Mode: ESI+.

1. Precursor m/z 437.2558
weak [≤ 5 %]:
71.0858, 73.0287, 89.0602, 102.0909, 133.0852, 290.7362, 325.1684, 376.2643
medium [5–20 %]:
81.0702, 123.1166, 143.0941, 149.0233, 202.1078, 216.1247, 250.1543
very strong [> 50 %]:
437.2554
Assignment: Low-mass fragments fit 123.1166 C9H15+, 89.0602 C4H9O2+, 81.0702 C6H9+, 73.0287 C3H5O2+, 71.0858 C5H11+. Commonly read as 89.0602 (polyethylene glycol unit), though other structures fit. No formula scored well. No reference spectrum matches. Retention time: 148 s.

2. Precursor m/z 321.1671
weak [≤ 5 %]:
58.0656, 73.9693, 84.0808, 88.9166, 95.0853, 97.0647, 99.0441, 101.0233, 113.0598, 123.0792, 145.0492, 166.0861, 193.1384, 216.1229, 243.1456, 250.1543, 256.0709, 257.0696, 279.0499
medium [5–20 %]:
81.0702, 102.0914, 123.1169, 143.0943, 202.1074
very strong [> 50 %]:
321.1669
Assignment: Low-mass fragments fit 123.1169 C9H15+, 113.0598 C6H9O2+, 102.0914 C5H12NO+, 101.0233 C4H5O3+, 95.0853 C7H11+, 84.0808 C5H10N+, 81.0702 C6H9+, 58.0656 C3H8N+. Commonly read as 84.0808 (lysine or pipecolate immonium), though other structures fit. No formula scored well. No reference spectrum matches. Retention time: 149 s.

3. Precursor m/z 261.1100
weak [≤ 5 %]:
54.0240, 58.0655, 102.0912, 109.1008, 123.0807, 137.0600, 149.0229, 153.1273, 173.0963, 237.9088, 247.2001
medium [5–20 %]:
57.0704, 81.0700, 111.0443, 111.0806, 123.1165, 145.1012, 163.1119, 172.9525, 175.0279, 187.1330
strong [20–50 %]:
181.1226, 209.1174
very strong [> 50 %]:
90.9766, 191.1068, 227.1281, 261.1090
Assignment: Ion C13H18NaO4+, likely [M+Na]+ of C13H18O4; structure open. Another ion of the same compound would help confirm this. Confidence 0.88. Retention time: 149 s.
Assigned peaks: 57.0704 = C4H9+; 81.0700 = C6H9+; 109.1008 = C8H13+; 111.0443 = C6H7O2+; 111.0806 = C7H11O+; 123.0807 = C8H11O+; 123.1165 = C9H15+; 137.0600 = C8H9O2+; 145.1012 = C11H13+; 149.0229 = C8H5O3+; 153.1273 = C10H17O+; 163.1119 = C11H15O+ (loss of C2H3NaO3); 173.0963 = C12H13O+ (loss of CH5NaO3); 181.1226 = C11H17O2+ (loss of C2HNaO2); 191.1068 = C12H15O2+ (loss of CH3NaO2); 209.1174 = C12H17O3+ (loss of CHNaO); 261.1090 = precursor

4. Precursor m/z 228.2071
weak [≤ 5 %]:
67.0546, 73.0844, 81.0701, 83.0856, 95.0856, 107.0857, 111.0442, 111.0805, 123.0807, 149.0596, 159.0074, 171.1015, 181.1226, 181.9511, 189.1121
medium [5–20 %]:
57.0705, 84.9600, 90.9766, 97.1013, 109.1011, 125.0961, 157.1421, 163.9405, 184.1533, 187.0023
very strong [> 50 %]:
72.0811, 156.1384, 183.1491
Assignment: Tentative composition C12H26N3O+. Confidence 0.58. Retention time: 150 s.
Assigned peaks: 57.0705 = C4H9+; 67.0546 = C5H7+; 72.0811 = C4H10N+; 97.1013 = C7H13+; 109.1011 = C8H13+; 125.0961 = C8H13O+; 156.1384 = C9H18NO+ (loss of C3H8N2); 183.1491 = C10H19N2O+ (loss of C2H7N)

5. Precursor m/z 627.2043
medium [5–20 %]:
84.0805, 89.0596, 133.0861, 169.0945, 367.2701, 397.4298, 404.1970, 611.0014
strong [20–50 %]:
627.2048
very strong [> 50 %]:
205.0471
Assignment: Low-mass fragments fit 133.0861 C6H13O3+, 89.0596 C4H9O2+, 84.0805 C5H10N+. No formula scored well. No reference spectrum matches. Retention time: 151 s.

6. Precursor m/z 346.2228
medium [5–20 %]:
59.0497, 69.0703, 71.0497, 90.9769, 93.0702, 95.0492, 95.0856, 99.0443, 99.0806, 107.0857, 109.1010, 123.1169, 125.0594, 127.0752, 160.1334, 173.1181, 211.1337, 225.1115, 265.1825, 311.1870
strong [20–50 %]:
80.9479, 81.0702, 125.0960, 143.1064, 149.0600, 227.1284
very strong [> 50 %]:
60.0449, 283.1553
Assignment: Tentative composition C17H32NO6+. This scan alone may not settle the call. Confidence 0.80. Retention time: 152 s.
Assigned peaks: 59.0497 = C3H7O+; 69.0703 = C5H9+; 71.0497 = C4H7O+; 81.0702 = C6H9+; 93.0702 = C7H9+; 95.0492 = C6H7O+; 95.0856 = C7H11+; 99.0443 = C5H7O2+; 99.0806 = C6H11O+; 107.0857 = C8H11+; 109.1010 = C8H13+; 123.1169 = C9H15+; 125.0594 = C7H9O2+; 125.0960 = C8H13O+; 127.0752 = C7H11O2+; 143.1064 = C8H15O2+; 149.0600 = C9H9O2+; 160.1334 = C8H18NO2+; 173.1181 = C9H17O3+; 211.1337 = C12H19O3+; 227.1284 = C12H19O4+; 283.1553 = C15H23O5+ (loss of C2H9NO); 311.1870 = C17H27O5+ (loss of H2O + NH3)

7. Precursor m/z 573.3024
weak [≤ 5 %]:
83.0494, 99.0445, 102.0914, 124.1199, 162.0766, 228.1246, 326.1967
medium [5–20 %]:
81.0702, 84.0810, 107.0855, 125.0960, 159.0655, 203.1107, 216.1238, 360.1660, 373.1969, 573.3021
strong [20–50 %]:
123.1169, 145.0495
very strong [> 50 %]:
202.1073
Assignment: Low-mass fragments fit 123.1169 C9H15+, 107.0855 C8H11+, 84.0810 C5H10N+, 81.0702 C6H9+. Tentative formulas, best first: C27H45N2O11+ 0.27. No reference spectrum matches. Retention time: 153 s.

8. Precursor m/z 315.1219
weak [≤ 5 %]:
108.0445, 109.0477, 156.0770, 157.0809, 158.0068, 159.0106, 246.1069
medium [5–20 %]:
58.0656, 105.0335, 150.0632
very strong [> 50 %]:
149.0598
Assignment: Tentative composition C18H19O5+. Another ion of the same compound would help confirm this. Confidence 0.67. Retention time: 153 s.
Assigned peaks: 105.0335 = C7H5O+; 149.0598 = C9H9O2+

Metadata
Mass spectrometer: Q Exactive
Study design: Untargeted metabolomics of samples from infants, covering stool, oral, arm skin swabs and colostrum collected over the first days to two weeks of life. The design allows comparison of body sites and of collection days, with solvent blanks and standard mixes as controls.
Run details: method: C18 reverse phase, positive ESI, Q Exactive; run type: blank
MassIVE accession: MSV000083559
